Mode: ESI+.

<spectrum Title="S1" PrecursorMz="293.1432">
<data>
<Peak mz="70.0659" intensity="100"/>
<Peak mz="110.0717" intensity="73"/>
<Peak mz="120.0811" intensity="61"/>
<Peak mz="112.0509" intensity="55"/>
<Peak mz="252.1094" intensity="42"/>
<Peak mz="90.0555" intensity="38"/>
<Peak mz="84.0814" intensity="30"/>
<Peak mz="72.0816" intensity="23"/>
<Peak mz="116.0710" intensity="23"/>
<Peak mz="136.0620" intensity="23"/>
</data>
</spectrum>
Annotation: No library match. Candidate ion formulas, none certain: C14H21N4OS+, score 0.10. Low-mass fragments fit 120.0811 C8H10N+, 112.0509 C4H6N3O+, 90.0555 C3H8NO2+, 84.0814 C5H10N+, 72.0816 C4H10N+, 70.0659 C4H8N+. Often a marker: 120.0811 (phenylalanine immonium), 84.0814 (lysine or pipecolate immonium), 70.0659 (proline immonium); isomers are possible. tR 448 s.

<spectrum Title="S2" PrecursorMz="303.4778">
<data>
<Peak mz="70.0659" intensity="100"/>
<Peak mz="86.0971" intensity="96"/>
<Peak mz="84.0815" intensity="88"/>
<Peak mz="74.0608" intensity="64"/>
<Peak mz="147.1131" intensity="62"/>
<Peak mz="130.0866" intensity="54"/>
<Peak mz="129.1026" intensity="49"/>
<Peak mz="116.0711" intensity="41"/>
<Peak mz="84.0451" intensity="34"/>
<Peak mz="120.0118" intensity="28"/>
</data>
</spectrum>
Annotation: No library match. No formula scored well. Low-mass fragments fit 86.0971 C5H12N+, 84.0815 C5H10N+, 84.0451 C4H6NO+, 74.0608 C3H8NO+, 70.0659 C4H8N+. Often a marker: 86.0971 (leucine or isoleucine immonium), 84.0815 (lysine or pipecolate immonium), 84.0451 (glutamate or glutamine fragment); isomers are possible. tR 450 s.

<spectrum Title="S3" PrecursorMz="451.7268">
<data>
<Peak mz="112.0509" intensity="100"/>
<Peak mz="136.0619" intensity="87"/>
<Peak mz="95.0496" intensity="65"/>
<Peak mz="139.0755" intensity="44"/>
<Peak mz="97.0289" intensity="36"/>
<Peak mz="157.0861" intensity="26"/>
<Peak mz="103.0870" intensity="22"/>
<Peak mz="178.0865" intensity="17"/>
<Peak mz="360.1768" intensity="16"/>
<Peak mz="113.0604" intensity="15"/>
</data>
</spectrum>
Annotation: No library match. No formula scored well. Low-mass fragments fit 113.0604 C6H9O2+, 112.0509 C4H6N3O+, 103.0870 C4H11N2O+, 97.0289 C5H5O2+, 95.0496 C6H7O+. tR 454 s.

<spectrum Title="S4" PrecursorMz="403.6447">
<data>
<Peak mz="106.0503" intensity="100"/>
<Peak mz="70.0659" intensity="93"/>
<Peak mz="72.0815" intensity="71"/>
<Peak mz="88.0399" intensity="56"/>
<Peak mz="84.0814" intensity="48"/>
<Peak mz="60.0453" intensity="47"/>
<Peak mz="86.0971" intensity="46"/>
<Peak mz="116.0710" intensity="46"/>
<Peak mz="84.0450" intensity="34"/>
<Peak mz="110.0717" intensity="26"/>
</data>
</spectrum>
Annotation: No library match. No formula scored well. Low-mass fragments fit 116.0710 C5H10NO2+, 106.0503 C3H8NO3+, 88.0399 C3H6NO2+, 86.0971 C5H12N+, 84.0814 C5H10N+, 84.0450 C4H6NO+, 72.0815 C4H10N+, 70.0659 C4H8N+, 60.0453 C2H6NO+. Often a marker: 86.0971 (leucine or isoleucine immonium), 84.0814 (lysine or pipecolate immonium), 84.0450 (glutamate or glutamine fragment); isomers are possible. tR 455 s.

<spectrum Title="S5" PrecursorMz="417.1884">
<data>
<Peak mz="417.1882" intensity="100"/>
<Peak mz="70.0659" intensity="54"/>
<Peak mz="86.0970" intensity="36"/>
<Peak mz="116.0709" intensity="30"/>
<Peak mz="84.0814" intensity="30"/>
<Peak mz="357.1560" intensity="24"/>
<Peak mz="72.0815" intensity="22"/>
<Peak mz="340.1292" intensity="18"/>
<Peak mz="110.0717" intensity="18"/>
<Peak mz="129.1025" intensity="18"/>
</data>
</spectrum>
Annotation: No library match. Candidate ion formulas, none certain: C18H29N2O9+, score 0.52; C19H25N6O5+, score 0.41. The first would be C18H28N2O9 as [M+H]+. Under C18H29N2O9+: fragments: 357.1560 C17H25O8+, 129.1025 C6H13N2O+, 116.0709 C5H10NO2+, 86.0970 C5H12N+, 84.0814 C5H10N+, 72.0815 C4H10N+, 70.0659 C4H8N+. tR 461 s.

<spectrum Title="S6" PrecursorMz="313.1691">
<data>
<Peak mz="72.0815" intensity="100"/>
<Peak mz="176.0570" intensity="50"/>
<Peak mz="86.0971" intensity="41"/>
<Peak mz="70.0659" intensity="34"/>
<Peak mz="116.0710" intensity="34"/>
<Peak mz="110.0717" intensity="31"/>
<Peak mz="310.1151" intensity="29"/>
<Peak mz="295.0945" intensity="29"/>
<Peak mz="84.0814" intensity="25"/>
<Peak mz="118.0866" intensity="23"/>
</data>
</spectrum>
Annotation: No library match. No formula scored well. Low-mass fragments fit 118.0866 C5H12NO2+, 116.0710 C5H10NO2+, 86.0971 C5H12N+, 84.0814 C5H10N+, 72.0815 C4H10N+, 70.0659 C4H8N+. Often a marker: 86.0971 (leucine or isoleucine immonium), 84.0814 (lysine or pipecolate immonium), 70.0659 (proline immonium); isomers are possible. tR 471 s.

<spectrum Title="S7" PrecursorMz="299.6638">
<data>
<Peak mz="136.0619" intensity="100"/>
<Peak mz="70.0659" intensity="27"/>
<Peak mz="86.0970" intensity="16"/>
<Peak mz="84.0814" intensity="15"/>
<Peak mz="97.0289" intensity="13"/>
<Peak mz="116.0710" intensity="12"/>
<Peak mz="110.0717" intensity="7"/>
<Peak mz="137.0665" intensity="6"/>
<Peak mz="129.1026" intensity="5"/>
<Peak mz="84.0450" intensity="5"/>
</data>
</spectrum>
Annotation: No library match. No formula scored well. Low-mass fragments fit 97.0289 C5H5O2+, 86.0970 C5H12N+, 84.0814 C5H10N+, 70.0659 C4H8N+. Often a marker: 86.0970 (leucine or isoleucine immonium), 84.0814 (lysine or pipecolate immonium), 70.0659 (proline immonium); isomers are possible. tR 471 s.

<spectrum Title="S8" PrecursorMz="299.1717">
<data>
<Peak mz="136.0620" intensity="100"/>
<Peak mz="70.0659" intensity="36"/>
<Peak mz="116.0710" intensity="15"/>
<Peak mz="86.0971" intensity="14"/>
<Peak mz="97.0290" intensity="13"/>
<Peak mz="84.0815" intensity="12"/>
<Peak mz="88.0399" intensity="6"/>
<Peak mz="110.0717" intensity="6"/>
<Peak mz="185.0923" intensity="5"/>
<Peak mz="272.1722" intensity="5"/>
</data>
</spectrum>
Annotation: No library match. No formula scored well. Low-mass fragments fit 116.0710 C5H10NO2+, 97.0290 C5H5O2+, 88.0399 C3H6NO2+, 86.0971 C5H12N+, 84.0815 C5H10N+, 70.0659 C4H8N+. Often a marker: 70.0659 (proline immonium); isomers are possible. tR 472 s.

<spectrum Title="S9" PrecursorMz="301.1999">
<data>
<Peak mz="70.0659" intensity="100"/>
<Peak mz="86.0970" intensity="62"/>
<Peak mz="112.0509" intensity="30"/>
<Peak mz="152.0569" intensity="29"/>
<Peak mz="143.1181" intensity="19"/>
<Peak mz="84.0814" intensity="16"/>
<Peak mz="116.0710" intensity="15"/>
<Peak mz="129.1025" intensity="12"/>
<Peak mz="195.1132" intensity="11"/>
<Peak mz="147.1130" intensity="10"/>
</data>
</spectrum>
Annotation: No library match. No formula scored well. Low-mass fragments fit 112.0509 C4H6N3O+, 86.0970 C5H12N+, 84.0814 C5H10N+, 70.0659 C4H8N+. Often a marker: 86.0970 (leucine or isoleucine immonium), 84.0814 (lysine or pipecolate immonium), 70.0659 (proline immonium); isomers are possible. tR 473 s.

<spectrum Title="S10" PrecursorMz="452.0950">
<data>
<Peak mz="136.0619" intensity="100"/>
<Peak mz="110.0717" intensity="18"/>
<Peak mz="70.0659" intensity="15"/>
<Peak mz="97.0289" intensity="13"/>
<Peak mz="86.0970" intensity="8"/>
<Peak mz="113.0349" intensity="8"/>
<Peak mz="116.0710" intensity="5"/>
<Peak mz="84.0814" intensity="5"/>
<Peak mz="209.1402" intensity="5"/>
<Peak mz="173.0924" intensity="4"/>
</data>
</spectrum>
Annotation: Ion formula probably C15H20N5NaO8P+. Another ion of the same compound would help confirm this. (p = 0.68). tR 477 s.
Peak assignments: 70.0659 = C4H8N+ | 84.0814 = C5H10N+ | 86.0970 = C5H12N+ | 97.0289 = C5H5O2+ | 110.0717 = C5H8N3+ | 113.0349 = C4H5N2O2+ | 116.0710 = C5H10NO2+ | 209.1402 = C10H17N4O+

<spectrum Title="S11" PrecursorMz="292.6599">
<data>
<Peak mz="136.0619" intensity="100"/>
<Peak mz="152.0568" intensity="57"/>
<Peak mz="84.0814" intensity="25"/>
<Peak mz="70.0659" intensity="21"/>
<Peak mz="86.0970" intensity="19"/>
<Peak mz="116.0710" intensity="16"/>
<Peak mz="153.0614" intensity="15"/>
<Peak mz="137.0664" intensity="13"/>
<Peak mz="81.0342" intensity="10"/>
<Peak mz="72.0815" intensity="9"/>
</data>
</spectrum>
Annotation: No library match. No formula scored well. Low-mass fragments fit 86.0970 C5H12N+, 84.0814 C5H10N+, 81.0342 C5H5O+, 72.0815 C4H10N+, 70.0659 C4H8N+. Often a marker: 86.0970 (leucine or isoleucine immonium), 84.0814 (lysine or pipecolate immonium), 70.0659 (proline immonium); isomers are possible. tR 478 s.

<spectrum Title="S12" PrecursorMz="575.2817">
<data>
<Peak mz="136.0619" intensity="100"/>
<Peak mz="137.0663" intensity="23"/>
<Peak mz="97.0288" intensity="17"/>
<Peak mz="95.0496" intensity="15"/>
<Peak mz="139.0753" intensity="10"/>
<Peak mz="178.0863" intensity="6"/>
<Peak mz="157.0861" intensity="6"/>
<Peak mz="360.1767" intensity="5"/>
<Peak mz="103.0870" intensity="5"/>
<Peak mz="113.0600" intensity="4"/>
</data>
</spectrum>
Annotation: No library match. Candidate ion formulas, none certain: C26H43N2O12+, score 0.18. Low-mass fragments fit 103.0870 C4H11N2O+, 95.0496 C6H7O+. tR 479 s.

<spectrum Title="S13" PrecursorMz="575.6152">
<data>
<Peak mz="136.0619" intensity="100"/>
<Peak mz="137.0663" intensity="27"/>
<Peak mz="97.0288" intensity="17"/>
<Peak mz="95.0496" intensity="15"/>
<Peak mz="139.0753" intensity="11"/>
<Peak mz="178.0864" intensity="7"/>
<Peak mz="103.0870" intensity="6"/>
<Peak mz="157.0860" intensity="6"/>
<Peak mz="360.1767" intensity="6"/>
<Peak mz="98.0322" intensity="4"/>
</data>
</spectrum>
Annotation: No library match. No formula scored well. Low-mass fragments fit 103.0870 C4H11N2O+, 95.0496 C6H7O+. tR 479 s.

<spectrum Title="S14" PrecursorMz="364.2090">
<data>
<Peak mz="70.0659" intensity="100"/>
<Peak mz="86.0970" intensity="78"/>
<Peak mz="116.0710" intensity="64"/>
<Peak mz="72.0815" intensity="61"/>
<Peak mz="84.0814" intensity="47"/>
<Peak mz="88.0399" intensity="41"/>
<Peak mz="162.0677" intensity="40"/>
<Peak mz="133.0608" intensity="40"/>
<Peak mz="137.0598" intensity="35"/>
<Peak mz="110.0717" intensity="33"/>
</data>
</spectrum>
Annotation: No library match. Candidate ion formulas, none certain: C15H30N3O7+, score 0.09. Low-mass fragments fit 116.0710 C5H10NO2+, 88.0399 C3H6NO2+, 86.0970 C5H12N+, 84.0814 C5H10N+, 72.0815 C4H10N+, 70.0659 C4H8N+. Often a marker: 86.0970 (leucine or isoleucine immonium), 84.0814 (lysine or pipecolate immonium), 70.0659 (proline immonium); isomers are possible. tR 482 s.

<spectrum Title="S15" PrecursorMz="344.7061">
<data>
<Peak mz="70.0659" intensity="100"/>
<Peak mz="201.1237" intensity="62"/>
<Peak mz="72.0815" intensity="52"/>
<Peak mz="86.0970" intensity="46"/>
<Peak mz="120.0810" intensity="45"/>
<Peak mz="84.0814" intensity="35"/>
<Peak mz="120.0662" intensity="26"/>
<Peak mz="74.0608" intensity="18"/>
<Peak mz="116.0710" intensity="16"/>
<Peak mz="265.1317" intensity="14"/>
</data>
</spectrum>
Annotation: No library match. No formula scored well. Low-mass fragments fit 120.0810 C8H10N+, 120.0662 C4H10NO3+, 116.0710 C5H10NO2+, 86.0970 C5H12N+, 84.0814 C5H10N+, 74.0608 C3H8NO+, 72.0815 C4H10N+, 70.0659 C4H8N+. Often a marker: 120.0810 (phenylalanine immonium), 86.0970 (leucine or isoleucine immonium), 84.0814 (lysine or pipecolate immonium); isomers are possible. tR 485 s.

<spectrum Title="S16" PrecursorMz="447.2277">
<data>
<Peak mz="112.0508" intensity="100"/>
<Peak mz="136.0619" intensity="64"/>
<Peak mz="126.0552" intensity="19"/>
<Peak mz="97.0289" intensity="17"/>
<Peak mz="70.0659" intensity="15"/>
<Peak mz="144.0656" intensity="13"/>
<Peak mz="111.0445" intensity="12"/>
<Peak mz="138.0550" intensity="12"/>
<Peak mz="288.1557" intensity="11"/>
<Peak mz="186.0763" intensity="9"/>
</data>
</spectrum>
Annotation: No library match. Candidate ion formulas, none certain: C19H35N4O6S+, score 0.12. Low-mass fragments fit 144.0656 C6H10NO3+, 112.0508 C4H6N3O+, 97.0289 C5H5O2+, 70.0659 C4H8N+. Often a marker: 70.0659 (proline immonium); isomers are possible. tR 487 s.

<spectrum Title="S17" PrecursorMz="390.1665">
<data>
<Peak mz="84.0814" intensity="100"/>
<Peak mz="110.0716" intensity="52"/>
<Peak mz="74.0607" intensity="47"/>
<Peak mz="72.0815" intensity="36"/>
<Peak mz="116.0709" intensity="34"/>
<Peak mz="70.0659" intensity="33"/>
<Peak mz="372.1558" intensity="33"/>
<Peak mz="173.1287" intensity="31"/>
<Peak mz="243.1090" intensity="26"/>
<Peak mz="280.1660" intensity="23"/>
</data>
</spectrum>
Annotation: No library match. No formula scored well. Neutral losses: H2O to 372.1558. Low-mass fragments fit 116.0709 C5H10NO2+, 110.0716 C5H8N3+, 84.0814 C5H10N+, 74.0607 C3H8NO+, 72.0815 C4H10N+, 70.0659 C4H8N+. Often a marker: 110.0716 (histidine immonium), 84.0814 (lysine or pipecolate immonium), 70.0659 (proline immonium); isomers are possible. tR 488 s.

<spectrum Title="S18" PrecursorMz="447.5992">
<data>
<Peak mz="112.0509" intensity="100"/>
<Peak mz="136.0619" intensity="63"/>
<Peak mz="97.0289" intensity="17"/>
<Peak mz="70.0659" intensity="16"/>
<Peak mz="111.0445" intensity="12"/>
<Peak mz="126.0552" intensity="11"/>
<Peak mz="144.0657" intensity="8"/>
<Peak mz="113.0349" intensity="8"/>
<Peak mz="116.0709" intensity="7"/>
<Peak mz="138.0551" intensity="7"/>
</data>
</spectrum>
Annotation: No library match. No formula scored well. Low-mass fragments fit 144.0657 C6H10NO3+, 116.0709 C5H10NO2+, 113.0349 C4H5N2O2+, 112.0509 C4H6N3O+, 97.0289 C5H5O2+, 70.0659 C4H8N+. Often a marker: 70.0659 (proline immonium); isomers are possible. tR 489 s.

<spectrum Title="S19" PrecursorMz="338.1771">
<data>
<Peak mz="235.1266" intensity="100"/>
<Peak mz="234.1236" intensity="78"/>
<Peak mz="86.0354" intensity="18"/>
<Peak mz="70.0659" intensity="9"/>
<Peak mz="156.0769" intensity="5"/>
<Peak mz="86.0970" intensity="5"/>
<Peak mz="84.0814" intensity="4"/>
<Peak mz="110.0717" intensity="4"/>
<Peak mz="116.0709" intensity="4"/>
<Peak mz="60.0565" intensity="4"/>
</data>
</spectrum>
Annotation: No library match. No formula scored well. Low-mass fragments fit 70.0659 C4H8N+. tR 492 s.

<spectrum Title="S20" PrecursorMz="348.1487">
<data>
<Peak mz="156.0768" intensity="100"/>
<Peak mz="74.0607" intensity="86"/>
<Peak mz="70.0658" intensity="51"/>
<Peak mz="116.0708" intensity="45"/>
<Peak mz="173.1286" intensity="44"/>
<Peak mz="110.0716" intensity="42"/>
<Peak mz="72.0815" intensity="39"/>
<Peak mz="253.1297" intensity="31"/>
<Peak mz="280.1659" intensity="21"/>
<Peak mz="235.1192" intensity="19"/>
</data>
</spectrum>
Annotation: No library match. Candidate ion formulas, none certain: C16H22N5O2S+, score 0.10. Low-mass fragments fit 156.0768 C6H10N3O2+, 116.0708 C5H10NO2+, 110.0716 C5H8N3+, 74.0607 C3H8NO+, 72.0815 C4H10N+, 70.0658 C4H8N+. Often a marker: 110.0716 (histidine immonium), 70.0658 (proline immonium); isomers are possible. tR 492 s.

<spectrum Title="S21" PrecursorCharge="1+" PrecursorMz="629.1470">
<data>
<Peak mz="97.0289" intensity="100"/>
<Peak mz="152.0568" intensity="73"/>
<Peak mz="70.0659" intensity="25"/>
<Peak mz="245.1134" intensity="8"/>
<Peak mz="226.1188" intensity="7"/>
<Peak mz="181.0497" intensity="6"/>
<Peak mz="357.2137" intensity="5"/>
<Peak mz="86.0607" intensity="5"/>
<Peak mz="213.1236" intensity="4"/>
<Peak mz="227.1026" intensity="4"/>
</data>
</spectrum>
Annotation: Ion C20H26N10O12P+, likely [M+H]+ of C20H25N10O12P; structure open. Likely class: Purine nucleotides. (p = 0.75). tR 498 s.
Chance of each structure for C20H25N10O12P [M+H]+: 38% Nc1nc2c(ncn2C2OC(COP(=O)(O)OC3C(CO)OC(n4cnc5c(=O)[nH]c(N)nc54)C3O)C(O)C2O)c(=O)[nH]1 | 13% Nc1nc2c(ncn2C2OC(COP(=O)(O)OC3C(O)C(CO)OC3n3cnc4c(=O)[nH]c(N)nc43)C(O)C2O)c(=O)[nH]1 | 8% Nc1nc2c(ncn2C2OC(COP(=O)(O)OCC3OC(n4cnc5c(=O)[nH]c(N)nc54)C(O)C3O)C(O)C2O)c(=O)[nH]1 | 6% Nc1nc2c(ncn2C2OC(CO)C(OP(=O)(O)OC3C(CO)OC(n4cnc5c(=O)[nH]c(N)nc54)C3O)C2O)c(=O)[nH]1 | 35% not listed
Peak assignments: 70.0659 = C4H8N+ | 86.0607 = C4H8NO+ | 97.0289 = C5H5O2+

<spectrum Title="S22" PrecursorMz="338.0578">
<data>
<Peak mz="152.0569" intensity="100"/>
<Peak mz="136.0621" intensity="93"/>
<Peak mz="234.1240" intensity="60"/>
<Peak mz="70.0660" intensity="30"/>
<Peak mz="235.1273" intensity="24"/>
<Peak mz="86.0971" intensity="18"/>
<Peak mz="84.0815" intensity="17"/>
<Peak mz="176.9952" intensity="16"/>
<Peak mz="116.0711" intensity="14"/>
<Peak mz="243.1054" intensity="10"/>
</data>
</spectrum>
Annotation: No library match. No formula scored well. Low-mass fragments fit 116.0711 C5H10NO2+, 86.0971 C5H12N+, 84.0815 C5H10N+, 70.0660 C4H8N+. Often a marker: 86.0971 (leucine or isoleucine immonium), 84.0815 (lysine or pipecolate immonium), 70.0660 (proline immonium); isomers are possible. tR 505 s.

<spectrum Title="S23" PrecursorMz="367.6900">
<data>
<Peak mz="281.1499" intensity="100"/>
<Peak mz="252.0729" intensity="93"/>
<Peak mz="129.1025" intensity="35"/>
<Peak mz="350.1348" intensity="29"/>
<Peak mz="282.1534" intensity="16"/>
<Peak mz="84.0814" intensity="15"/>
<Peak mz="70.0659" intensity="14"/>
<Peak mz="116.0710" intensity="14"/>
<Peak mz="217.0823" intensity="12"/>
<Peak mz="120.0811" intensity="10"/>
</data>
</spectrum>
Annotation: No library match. No formula scored well. Low-mass fragments fit 120.0811 C8H10N+, 116.0710 C5H10NO2+, 84.0814 C5H10N+, 70.0659 C4H8N+. tR 508 s.

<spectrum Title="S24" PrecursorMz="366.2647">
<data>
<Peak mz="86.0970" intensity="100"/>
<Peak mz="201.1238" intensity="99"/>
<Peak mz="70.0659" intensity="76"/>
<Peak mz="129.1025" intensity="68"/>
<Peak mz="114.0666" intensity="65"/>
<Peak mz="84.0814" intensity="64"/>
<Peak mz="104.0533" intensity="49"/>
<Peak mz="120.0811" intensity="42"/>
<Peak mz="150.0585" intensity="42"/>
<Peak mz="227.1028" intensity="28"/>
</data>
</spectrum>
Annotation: Ion formula probably C21H36NO4+. tR 513 s.

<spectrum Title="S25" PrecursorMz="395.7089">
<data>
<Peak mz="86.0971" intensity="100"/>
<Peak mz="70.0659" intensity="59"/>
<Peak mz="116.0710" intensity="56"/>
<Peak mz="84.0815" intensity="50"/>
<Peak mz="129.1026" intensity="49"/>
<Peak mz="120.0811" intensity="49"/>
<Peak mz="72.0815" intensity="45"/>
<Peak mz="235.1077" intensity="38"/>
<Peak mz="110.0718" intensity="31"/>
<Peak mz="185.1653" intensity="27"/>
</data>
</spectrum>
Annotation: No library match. No formula scored well. Low-mass fragments fit 120.0811 C8H10N+, 116.0710 C5H10NO2+, 86.0971 C5H12N+, 84.0815 C5H10N+, 72.0815 C4H10N+, 70.0659 C4H8N+. Often a marker: 120.0811 (phenylalanine immonium), 86.0971 (leucine or isoleucine immonium), 84.0815 (lysine or pipecolate immonium); isomers are possible. tR 528 s.

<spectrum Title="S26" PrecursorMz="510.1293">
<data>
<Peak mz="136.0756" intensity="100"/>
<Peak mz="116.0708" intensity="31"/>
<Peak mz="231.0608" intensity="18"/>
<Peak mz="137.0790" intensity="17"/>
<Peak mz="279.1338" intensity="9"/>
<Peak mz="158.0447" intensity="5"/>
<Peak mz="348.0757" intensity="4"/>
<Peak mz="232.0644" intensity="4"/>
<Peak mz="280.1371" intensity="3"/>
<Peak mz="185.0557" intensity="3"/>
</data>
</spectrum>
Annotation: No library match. No formula scored well. Low-mass fragments fit 116.0708 C5H10NO2+. tR 534 s.

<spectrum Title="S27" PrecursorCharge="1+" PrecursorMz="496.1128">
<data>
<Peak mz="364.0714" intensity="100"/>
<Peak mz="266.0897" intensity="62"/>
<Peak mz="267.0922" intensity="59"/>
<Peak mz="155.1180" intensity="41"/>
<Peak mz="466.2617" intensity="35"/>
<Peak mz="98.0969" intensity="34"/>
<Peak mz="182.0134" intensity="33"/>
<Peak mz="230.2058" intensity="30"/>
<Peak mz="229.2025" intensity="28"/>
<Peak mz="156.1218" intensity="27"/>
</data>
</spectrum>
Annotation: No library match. No formula scored well. Neutral losses: C5H8O4 to 364.0714. Low-mass fragments fit 98.0969 C6H12N+. tR 535 s.

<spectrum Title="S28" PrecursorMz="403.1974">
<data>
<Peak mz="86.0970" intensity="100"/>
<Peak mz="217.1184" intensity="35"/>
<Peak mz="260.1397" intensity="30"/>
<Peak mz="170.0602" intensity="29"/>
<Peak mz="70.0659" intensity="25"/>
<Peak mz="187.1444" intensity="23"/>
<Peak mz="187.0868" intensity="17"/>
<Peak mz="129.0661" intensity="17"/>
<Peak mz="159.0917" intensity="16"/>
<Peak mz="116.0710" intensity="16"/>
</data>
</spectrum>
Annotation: Tentatively CC(O)C(NC(=O)C(N)Cc1c[nH]c2ccccc12)C(=O)N1CCCC1C(=O)O or a related isomer (C20H26N4O5, [M+H]+). Likely class: Carboxylic acids and derivatives. (p = 0.52). tR 536 s.
Chance of each structure for C20H26N4O5 [M+H]+: 39% CC(O)C(NC(=O)C(N)Cc1c[nH]c2ccccc12)C(=O)N1CCCC1C(=O)O | 4% CC(O)C(NC(=O)C1CCCN1C(=O)C(N)Cc1c[nH]c2ccccc12)C(=O)O | 4% CC(O)C(NC(=O)C(Cc1c[nH]c2ccccc12)NC(=O)C1CCCN1)C(=O)O | 53% not listed
Peak assignments: 70.0659 = C4H8N+ | 86.0970 = C5H12N+ | 116.0710 = C5H10NO2+ | 129.0661 = C5H9N2O2+ | 159.0917 = C10H11N2+ | 170.0602 = C11H8NO+ | 187.0868 = C11H11N2O+ | 187.1444 = C9H19N2O2+ | 217.1184 = C9H17N2O4+ (C11H10N2O lost) | 260.1397 = C14H18N3O2+ (C6H9NO3 lost)

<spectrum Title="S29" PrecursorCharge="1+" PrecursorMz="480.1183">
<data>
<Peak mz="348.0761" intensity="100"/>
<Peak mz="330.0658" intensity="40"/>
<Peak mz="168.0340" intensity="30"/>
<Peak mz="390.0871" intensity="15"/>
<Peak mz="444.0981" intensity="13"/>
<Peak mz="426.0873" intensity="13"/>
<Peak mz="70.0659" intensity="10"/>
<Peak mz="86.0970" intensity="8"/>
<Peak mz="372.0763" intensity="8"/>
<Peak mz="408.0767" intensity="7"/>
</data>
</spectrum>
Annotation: Ion formula probably C19H22N5O8S+. (p = 0.51). tR 536 s.
Peak assignments: 70.0659 = C4H8N+ | 86.0970 = C5H12N+ | 426.0873 = C19H16N5O5S+ (3 H2O lost) | 444.0981 = C19H18N5O6S+ (2 H2O lost)

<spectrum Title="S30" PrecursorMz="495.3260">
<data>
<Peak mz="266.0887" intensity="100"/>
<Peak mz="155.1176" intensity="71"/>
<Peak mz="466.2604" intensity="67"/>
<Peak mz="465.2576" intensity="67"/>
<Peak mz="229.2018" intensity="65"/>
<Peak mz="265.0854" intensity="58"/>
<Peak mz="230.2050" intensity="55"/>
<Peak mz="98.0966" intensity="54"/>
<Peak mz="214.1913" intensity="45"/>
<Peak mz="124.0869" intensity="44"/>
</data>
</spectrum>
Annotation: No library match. No formula scored well. Low-mass fragments fit 124.0869 C6H10N3+, 98.0966 C6H12N+. tR 538 s.

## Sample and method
Organism: Mus musculus
Instrument: Q-Exactive
Study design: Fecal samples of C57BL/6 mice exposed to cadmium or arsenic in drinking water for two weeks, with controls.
Medium: drinking water
Time: 2 weeks exposure
Method: nanoLC Q-Exactive positive DDA
Material: feces
Strain: C57BL/6
Data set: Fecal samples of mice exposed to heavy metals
